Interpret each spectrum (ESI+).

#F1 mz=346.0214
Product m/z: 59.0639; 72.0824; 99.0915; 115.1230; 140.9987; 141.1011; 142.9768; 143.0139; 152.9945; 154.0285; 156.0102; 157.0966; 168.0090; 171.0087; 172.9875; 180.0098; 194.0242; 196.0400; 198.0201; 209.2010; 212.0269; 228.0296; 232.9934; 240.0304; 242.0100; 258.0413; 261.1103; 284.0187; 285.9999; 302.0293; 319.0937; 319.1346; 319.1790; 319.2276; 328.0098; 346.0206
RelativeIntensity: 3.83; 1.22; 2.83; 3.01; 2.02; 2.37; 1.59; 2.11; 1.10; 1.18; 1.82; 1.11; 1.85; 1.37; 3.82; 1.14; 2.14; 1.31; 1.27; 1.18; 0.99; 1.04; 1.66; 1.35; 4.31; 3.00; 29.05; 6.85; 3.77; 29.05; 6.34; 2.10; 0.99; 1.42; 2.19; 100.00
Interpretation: Precursor loses C2H4O2 to 285.9999. Small ions: 115.1230 C6H15N2+, 99.0915 C5H11N2+. It comes off at 0.5 min.

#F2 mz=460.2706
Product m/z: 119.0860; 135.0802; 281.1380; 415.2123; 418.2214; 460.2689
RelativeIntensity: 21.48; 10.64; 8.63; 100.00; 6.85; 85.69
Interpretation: Tentative composition C26H38NO6+. Estimated probability 0.59. It comes off at 0.6 min.
Peak formulas, by exact mass: 460.2689 precursor; 415.2123 C24H31O6+ (C2H7N lost); 281.1380 C15H21O5+; 135.0802 C9H11O+; 119.0860 C9H11+

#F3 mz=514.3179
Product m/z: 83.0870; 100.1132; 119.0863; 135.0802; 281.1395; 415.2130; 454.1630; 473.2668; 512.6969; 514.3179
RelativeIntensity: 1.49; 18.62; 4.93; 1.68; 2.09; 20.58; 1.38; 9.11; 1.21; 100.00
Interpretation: Small ions: 119.0863 C9H11+, 100.1132 C6H14N+. It comes off at 0.8 min.

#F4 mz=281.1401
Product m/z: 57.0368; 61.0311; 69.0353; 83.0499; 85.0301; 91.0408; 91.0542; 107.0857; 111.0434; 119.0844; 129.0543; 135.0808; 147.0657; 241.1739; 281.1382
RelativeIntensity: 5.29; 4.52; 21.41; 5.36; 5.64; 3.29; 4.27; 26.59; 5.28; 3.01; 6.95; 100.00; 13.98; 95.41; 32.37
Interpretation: Tentative composition C15H21O5+. Estimated probability 0.59. It comes off at 0.8 min.
Peak formulas, by exact mass: 281.1382 precursor; 147.0657 C6H11O4+; 135.0808 C9H11O+; 129.0543 C6H9O3+; 107.0857 C8H11+; 91.0542 C7H7+; 83.0499 C5H7O+

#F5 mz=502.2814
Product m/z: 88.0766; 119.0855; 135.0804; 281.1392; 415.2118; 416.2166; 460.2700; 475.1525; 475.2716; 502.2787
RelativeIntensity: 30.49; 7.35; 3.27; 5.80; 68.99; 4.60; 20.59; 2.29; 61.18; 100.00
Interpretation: Precursor loses HCN to 475.2716, C2H2O to 460.2700. Candidate ion formulas, none certain: C28H40NO7+, score 0.79. If C28H40NO7+: fragments: 475.2716 C27H39O7+, 460.2700 C26H38NO6+, 415.2118 C24H31O6+, 281.1392 C15H21O5+, 135.0804 C9H11O+, 119.0855 C9H11+, 88.0766 C4H10NO+. It comes off at 0.8 min.

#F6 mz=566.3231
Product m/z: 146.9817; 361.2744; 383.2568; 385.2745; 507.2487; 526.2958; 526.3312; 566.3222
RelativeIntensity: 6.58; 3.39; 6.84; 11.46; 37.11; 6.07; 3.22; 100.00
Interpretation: Probably LPC 20:4, C28H50NO7P, as [M+Na]+. Estimated probability 0.78. It comes off at 1.2 min.
Peak formulas, by exact mass: 566.3222 precursor; 507.2487 C25H41NaO7P+ (C3H9N lost); 146.9817 C2H5NaO4P+

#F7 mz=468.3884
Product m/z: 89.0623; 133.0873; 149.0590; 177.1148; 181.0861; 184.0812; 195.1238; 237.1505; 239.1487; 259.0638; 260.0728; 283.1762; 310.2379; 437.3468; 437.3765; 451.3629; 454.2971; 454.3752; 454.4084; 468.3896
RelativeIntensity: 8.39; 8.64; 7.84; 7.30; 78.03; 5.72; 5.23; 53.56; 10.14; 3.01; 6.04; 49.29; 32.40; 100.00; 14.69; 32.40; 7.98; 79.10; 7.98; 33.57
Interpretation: Precursor loses NH3 to 451.3629, CH5N to 437.3468. Small ions: 133.0873 C6H13O3+. It comes off at 1.4 min.

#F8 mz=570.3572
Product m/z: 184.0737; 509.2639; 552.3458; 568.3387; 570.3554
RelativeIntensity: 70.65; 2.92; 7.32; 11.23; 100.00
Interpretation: Likely formula C30H52NO7P ([M+H]+, ion C30H53NO7P+). Class: Glycerophospholipids. Estimated probability 0.92. It comes off at 1.4 min.
Peak formulas, by exact mass: 570.3554 precursor; 552.3458 C30H51NO6P+ (H2O lost); 184.0737 C5H15NO4P+

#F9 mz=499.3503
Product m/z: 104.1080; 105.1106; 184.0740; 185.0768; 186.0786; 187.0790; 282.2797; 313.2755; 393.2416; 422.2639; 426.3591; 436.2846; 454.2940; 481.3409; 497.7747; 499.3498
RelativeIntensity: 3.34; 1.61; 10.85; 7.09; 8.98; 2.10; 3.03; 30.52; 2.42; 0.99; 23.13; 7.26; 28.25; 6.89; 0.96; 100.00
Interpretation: Precursor loses H2O to 481.3409, C2H7N to 454.2940. Small ions: 104.1080 C5H14NO+. Candidate ion formulas, none certain: C25H47N4O6+, score 0.24; C28H48N2NaO4+, score 0.16. It comes off at 1.7 min.

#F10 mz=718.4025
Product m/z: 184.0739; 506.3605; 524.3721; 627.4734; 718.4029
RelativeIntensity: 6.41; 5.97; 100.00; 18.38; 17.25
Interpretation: Candidate ion formulas, none certain: C35H60NO14+, score 0.25. It comes off at 2.4 min.

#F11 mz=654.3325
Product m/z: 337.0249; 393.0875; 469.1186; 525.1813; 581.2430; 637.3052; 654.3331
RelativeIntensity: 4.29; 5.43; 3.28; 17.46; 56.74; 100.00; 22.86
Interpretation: Tentatively CC(C)(C)c1ccc(OP2(=O)OCC3(CO2)COP(=O)(Oc2ccc(C(C)(C)C)cc2C(C)(C)C)OC3)c(C(C)(C)C)c1 (C33H50O8P2, [M+NH4]+). Estimated probability 0.63. It comes off at 2.6 min.
Ranked candidates for C33H50O8P2 [M+NH4]+: CC(C)(C)c1ccc(OP2(=O)OCC3(CO2)COP(=O)(Oc2ccc(C(C)(C)C)cc2C(C)(C)C)OC3)c(C(C)(C)C)c1, p=63%; other, p=37%
Peak formulas, by exact mass: 654.3331 precursor; 637.3052 C33H51O8P2+ (NH3 lost); 581.2430 C29H43O8P2+ (C4H11N lost); 525.1813 C25H35O8P2+; 393.0875 C15H23O8P2+; 337.0249 C11H15O8P2+

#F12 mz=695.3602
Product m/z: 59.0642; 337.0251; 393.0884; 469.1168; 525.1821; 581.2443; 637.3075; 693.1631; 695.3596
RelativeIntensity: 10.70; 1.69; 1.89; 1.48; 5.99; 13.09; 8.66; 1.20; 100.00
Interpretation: Tentative composition C35H57N2O8P2+. Another ion of the same compound would help confirm this. Estimated probability 0.75. It comes off at 2.6 min.
Peak formulas, by exact mass: 695.3596 precursor; 637.3075 C33H51O8P2+ (C2H6N2 lost); 581.2443 C29H43O8P2+; 525.1821 C25H35O8P2+; 469.1168 C21H27O8P2+; 393.0884 C15H23O8P2+

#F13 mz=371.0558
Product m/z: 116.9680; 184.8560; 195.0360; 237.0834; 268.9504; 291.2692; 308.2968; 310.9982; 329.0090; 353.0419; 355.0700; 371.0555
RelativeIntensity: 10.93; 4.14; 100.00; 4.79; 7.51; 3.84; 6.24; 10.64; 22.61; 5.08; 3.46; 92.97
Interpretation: Likely metal adduct ion. This scan alone may not settle the call. Estimated probability 0.74. It comes off at 2.9 min.

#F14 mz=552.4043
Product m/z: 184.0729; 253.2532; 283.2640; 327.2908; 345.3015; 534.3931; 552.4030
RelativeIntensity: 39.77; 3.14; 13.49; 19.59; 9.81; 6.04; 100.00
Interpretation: Likely formula C28H58NO7P ([M+H]+, ion C28H59NO7P+). Estimated probability 0.96. It comes off at 3.1 min.
Peak formulas, by exact mass: 552.4030 precursor; 534.3931 C28H57NO6P+ (H2O lost); 345.3015 C20H41O4+; 327.2908 C20H39O3+; 283.2640 C18H35O2+; 253.2532 C17H33O+; 184.0729 C5H15NO4P+

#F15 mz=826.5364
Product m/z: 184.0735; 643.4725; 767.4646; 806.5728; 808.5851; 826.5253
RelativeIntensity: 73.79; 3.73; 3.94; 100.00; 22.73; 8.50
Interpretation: Ion formula C46H78NNaO8P+; adduct and structure open. This scan alone may not settle the call. It comes off at 5.8 min.

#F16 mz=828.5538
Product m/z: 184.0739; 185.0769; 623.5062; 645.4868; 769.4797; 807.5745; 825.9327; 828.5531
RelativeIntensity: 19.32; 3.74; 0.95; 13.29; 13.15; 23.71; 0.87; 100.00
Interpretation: Tentative composition C46H80NNaO8P+. Estimated probability 0.76. It comes off at 5.9 min.
Peak formulas, by exact mass: 828.5531 precursor; 769.4797 C43H71NaO8P+ (C3H9N lost)

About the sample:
Organism or sample type: Mus musculus
Treatment: control diet (maternal)
Method: QTOF positive mode
Material: plasma
Time: 10.4 months of age
Study: Metabolomics Workbench ST000779 - GNPS - Lipidomics pilot project for mice exposure to bisphenol A and high fat diets
Repository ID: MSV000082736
